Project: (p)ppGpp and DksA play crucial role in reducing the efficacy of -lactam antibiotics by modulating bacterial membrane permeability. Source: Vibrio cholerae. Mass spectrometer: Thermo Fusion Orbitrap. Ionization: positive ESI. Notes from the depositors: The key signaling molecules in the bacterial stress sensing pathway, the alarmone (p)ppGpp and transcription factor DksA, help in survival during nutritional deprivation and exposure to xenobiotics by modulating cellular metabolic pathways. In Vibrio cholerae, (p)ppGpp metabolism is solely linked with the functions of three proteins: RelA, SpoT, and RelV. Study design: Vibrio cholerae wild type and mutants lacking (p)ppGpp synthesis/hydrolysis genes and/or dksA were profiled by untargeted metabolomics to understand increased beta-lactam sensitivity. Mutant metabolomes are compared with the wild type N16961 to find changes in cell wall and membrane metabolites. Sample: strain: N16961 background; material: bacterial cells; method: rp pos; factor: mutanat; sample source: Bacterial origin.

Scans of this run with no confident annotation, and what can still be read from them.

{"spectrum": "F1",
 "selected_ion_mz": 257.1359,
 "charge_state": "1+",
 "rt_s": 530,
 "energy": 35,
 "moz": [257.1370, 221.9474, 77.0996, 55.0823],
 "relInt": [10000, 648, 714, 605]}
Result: The ion is C11H22NaO5+. This ion alone may not settle the call.

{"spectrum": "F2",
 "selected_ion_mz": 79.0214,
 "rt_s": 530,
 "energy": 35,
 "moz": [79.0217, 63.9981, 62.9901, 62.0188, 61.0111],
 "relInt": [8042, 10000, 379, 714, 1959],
 "label": ["precursor", "", "", "", "C2H5S+ (H2O lost)"]}
Result: Dimethyl sulfoxide, C[S+](C)[O-]; C2H6OS, [M+H]+. No standard was run.
Chance of each structure for C2H6OS [M+H]+: Dimethyl sulfoxide, C[S+](C)[O-], p=90%; none of these, p=10%

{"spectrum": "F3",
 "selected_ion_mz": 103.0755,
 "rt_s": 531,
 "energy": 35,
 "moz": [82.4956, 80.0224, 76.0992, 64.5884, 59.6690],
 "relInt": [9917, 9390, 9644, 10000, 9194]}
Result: Tentative composition C5H11O2+. A better scan would help confirm this. Some main peaks are unassigned, so the spectrum may be mixed.

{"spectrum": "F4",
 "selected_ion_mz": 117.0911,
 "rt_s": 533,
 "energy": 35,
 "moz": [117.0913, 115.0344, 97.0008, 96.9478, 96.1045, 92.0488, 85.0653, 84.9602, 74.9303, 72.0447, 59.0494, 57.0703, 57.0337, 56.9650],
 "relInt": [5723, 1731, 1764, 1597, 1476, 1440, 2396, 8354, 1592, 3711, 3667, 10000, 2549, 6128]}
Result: C6H13O2+; most likely C6H12O2 as [M+H]+. No structure assigned. Some main peaks are unassigned, so the spectrum may be mixed. The spectrum may be mixed.

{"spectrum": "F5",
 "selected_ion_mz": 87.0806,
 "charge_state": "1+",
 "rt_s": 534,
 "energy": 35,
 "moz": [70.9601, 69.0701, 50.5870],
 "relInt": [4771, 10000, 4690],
 "label": ["", "C5H9+ (H2O lost)", ""]}
Result: The ion is C5H11O+.
Chance of each structure for C5H10O [M+H]+: Cyclopentanol, OC1CCCC1, p=7%; 2-methyl-3-buten-2-ol, C=CC(C)(C)O, p=7%; none of these, p=86%

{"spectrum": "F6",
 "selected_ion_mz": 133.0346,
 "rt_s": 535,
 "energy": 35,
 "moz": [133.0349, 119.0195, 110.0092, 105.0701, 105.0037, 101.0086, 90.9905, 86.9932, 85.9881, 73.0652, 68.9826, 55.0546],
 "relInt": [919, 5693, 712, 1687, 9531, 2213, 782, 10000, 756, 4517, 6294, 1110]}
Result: Likely magnesium adduct ion: MgC3H9O4+. The spectrum may be mixed.

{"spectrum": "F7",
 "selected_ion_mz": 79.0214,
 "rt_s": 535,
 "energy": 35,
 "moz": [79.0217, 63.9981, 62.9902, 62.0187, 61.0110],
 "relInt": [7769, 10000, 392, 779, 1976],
 "label": ["precursor", "", "", "", "C2H5S+ (H2O lost)"]}
Result: [M+H]+ of C2H6OS, probably Dimethyl sulfoxide, C[S+](C)[O-]. A better scan would help confirm this.
Chance of each structure for C2H6OS [M+H]+: Dimethyl sulfoxide, C[S+](C)[O-], p=84%; none of these, p=16%

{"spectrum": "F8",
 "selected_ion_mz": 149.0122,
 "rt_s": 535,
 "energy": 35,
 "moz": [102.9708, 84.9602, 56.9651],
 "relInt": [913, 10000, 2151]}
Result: Likely calcium adduct ion: CaC3H9O4+.

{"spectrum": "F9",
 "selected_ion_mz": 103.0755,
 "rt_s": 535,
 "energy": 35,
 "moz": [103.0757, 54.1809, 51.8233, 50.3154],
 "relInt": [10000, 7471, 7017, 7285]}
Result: Tentative composition C5H11O2+. A better scan would help confirm this. Some main peaks are unassigned, so the spectrum may be mixed.

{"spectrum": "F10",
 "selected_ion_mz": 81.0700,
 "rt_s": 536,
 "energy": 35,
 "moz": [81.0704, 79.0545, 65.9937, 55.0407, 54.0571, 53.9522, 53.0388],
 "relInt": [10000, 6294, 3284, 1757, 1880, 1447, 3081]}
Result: The ion is C6H9+. A better scan would help confirm this.

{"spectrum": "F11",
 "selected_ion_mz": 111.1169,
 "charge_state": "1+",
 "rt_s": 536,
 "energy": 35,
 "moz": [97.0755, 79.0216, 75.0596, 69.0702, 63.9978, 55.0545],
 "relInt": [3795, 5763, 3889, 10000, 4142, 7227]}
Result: The ion is C8H15+.

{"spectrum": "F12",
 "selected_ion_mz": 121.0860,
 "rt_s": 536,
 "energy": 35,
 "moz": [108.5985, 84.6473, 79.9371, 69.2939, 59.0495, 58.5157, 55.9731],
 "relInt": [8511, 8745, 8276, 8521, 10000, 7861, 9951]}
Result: C5H13O3+; most likely C5H12O3 as [M+H]+. No structure assigned. Some main peaks are unassigned, so the spectrum may be mixed.

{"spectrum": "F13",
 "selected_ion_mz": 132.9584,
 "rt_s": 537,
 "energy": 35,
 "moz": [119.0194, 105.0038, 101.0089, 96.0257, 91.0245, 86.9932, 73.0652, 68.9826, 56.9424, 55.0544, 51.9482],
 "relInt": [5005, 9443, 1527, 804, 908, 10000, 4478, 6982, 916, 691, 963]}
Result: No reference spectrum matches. No formula scored well.

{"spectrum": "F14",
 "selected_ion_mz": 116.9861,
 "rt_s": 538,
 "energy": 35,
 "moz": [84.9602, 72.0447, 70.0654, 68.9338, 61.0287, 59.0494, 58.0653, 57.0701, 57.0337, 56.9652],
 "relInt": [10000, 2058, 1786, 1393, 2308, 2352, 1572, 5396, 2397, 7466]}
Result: Likely inorganic or metal-containing ion. A better scan would help confirm this.

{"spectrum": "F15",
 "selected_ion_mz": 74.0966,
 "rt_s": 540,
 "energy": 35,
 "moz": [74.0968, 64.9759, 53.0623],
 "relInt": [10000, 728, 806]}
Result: Tentative composition C4H12N+. A better scan would help confirm this.
